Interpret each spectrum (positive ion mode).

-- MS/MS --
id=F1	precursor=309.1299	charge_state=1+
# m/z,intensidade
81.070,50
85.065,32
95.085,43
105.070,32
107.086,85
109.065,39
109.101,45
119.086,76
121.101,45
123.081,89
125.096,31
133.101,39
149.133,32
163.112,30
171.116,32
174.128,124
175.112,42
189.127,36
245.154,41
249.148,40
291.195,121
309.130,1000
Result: Fragments with one fitting formula: 171.116 C13H15+, 163.112 C11H15O+, 149.133 C11H17+, 133.101 C10H13+, 125.096 C8H13O+, 123.081 C8H11O+, 121.101 C9H13+, 119.086 C9H11+, 109.101 C8H13+, 107.086 C8H11+, 105.070 C8H9+, 95.085 C7H11+, 81.070 C6H9+. Formula: undetermined. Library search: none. Eluted at 8.7 min.

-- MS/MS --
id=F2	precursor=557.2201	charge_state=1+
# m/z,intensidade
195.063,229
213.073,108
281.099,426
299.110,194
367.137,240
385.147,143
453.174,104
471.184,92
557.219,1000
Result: Formula: undetermined. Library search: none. Eluted at 8.1 min.

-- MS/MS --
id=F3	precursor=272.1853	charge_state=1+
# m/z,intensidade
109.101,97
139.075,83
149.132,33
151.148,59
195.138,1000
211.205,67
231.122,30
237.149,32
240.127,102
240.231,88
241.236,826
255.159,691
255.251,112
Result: Fragments with one fitting formula: 151.148 C11H19+, 109.101 C8H13+. Formula: undetermined. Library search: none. Eluted at 8.5 min.

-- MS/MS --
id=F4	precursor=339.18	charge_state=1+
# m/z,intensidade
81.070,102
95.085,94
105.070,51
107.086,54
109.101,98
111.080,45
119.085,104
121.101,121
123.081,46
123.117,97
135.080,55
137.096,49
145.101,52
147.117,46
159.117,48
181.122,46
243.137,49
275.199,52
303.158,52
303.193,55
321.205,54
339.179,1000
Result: Fragments with one fitting formula: 159.117 C12H15+, 147.117 C11H15+, 145.101 C11H13+, 137.096 C9H13O+, 123.117 C9H15+, 123.081 C8H11O+, 121.101 C9H13+, 119.085 C9H11+, 109.101 C8H13+, 107.086 C8H11+, 105.070 C8H9+, 95.085 C7H11+, 81.070 C6H9+. Formula: undetermined. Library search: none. Eluted at 8.3 min.

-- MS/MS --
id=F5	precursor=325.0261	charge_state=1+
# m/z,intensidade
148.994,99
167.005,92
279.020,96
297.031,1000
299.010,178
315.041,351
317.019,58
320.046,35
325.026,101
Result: Likely calcium adduct ion: CaC9H17O8S+. Estimated probability 0.63. Eluted at 8.2 min.

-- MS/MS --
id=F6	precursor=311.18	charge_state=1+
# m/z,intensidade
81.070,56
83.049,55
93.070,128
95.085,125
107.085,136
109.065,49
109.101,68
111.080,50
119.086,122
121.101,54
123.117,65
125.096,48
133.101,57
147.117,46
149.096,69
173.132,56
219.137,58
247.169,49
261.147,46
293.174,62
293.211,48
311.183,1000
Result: Fragments with one fitting formula: 147.117 C11H15+, 133.101 C10H13+, 125.096 C8H13O+, 123.117 C9H15+, 121.101 C9H13+, 119.086 C9H11+, 109.101 C8H13+, 107.085 C8H11+, 95.085 C7H11+, 93.070 C7H9+, 83.049 C5H7O+, 81.070 C6H9+. Formula: undetermined. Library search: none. Eluted at 8.0 min.

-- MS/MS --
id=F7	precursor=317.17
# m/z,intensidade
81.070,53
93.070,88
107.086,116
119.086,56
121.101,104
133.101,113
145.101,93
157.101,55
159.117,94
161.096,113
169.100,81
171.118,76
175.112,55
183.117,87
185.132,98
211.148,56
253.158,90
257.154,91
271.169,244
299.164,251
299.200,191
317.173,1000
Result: Fragments with one fitting formula: 159.117 C12H15+, 157.101 C12H13+, 145.101 C11H13+, 133.101 C10H13+, 121.101 C9H13+, 119.086 C9H11+, 107.086 C8H11+, 93.070 C7H9+, 81.070 C6H9+. Formula: undetermined. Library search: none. Eluted at 8.3 min.

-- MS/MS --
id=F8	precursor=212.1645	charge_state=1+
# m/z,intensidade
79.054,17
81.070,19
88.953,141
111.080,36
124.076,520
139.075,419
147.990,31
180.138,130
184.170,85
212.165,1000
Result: Fragments with one fitting formula: 124.076 C7H10NO+, 111.080 C7H11O+. Formula: undetermined. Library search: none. Eluted at 8.1 min.

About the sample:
Source given for the study: environmental samples
Mass spectrometer: Q Exactive
Extract: PPL solid phase extraction
Setting: coral reef
Material: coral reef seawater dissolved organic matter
Data set: Coral Reef DOM - HRAMP
